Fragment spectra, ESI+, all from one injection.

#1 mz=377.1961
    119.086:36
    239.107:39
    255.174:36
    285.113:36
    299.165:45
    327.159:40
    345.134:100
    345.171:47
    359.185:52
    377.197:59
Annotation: Ion C21H29O6+, likely [M+H]+ of C21H28O6; structure open. Likely class: Prenol lipids. It comes off at 558 s.
Annotated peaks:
  119.086 C9H11+
  299.165 C19H23O3+ loss of C2H6O3
  327.159 C20H23O4+ loss of CH6O2
  345.171 C20H25O5+ loss of CH4O
  359.185 C21H27O5+ loss of H2O
  377.197 C21H29O6+ (precursor)

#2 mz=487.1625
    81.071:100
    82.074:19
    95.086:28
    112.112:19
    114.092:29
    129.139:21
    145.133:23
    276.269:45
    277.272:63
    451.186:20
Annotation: Fragments with one fitting formula: 129.139 C7H17N2+, 114.092 C6H12NO+, 112.112 C7H14N+, 95.086 C7H11+, 81.071 C6H9+. It comes off at 563 s.

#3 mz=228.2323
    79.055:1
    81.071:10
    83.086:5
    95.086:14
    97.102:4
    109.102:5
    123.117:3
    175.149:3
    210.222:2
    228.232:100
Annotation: Ion C14H30NO+, likely [M+H]+ of C14H29NO; structure open. It comes off at 558 s.
Annotated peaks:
  79.055 C6H7+
  81.071 C6H9+
  83.086 C6H11+
  95.086 C7H11+
  97.102 C7H13+
  109.102 C8H13+
  123.117 C9H15+
  210.222 C14H28N+ loss of H2O
  228.232 C14H30NO+ (precursor)

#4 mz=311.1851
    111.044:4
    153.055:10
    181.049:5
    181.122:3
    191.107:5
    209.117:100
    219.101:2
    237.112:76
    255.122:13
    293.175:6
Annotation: Ion C17H27O5+, likely [M+H]+ of C17H26O5; structure open. It comes off at 553 s.
Annotated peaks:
  111.044 C6H7O2+
  153.055 C8H9O3+
  181.049 C9H9O4+
  191.107 C12H15O2+
  209.117 C12H17O3+
  237.112 C13H17O4+ loss of C4H10O
  293.175 C17H25O4+ loss of H2O

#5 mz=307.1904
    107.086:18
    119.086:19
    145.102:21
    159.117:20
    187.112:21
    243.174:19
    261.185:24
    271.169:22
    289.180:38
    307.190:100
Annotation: Composition C18H27O4+; not identified further. It comes off at 557 s.
Annotated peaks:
  107.086 C8H11+
  119.086 C9H11+
  145.102 C11H13+
  159.117 C12H15+
  187.112 C13H15O+
  261.185 C17H25O2+ loss of CH2O2
  271.169 C18H23O2+ loss of 2 H2O
  307.190 C18H27O4+ (precursor)

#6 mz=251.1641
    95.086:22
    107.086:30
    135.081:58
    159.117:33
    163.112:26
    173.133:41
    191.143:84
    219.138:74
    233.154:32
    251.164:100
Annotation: Losses from the precursor: H2O to 233.154, CH4O to 219.138, C2H4O2 to 191.143. Fragments with one fitting formula: 173.133 C13H17+, 163.112 C11H15O+, 159.117 C12H15+, 135.081 C9H11O+, 107.086 C8H11+, 95.086 C7H11+. It comes off at 562 s.

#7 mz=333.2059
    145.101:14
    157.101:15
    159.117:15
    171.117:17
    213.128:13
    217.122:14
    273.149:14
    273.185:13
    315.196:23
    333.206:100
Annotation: Ion C20H29O4+, likely [M+H]+ of C20H28O4; structure open. It comes off at 562 s.
Annotated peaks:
  145.101 C11H13+
  157.101 C12H13+
  159.117 C12H15+
  171.117 C13H15+
  213.128 C15H17O+
  217.122 C14H17O2+
  273.149 C17H21O3+ loss of C3H8O
  273.185 C18H25O2+ loss of C2H4O2
  315.196 C20H27O3+ loss of H2O
  333.206 C20H29O4+ (precursor)

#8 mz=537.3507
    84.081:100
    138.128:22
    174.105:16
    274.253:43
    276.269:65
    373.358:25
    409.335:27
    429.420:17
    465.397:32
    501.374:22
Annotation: Fragments with one fitting formula: 138.128 C9H16N+, 84.081 C5H10N+. It comes off at 560 s.

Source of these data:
Source given for the study: environmental samples
MS platform: Q Exactive
Preparation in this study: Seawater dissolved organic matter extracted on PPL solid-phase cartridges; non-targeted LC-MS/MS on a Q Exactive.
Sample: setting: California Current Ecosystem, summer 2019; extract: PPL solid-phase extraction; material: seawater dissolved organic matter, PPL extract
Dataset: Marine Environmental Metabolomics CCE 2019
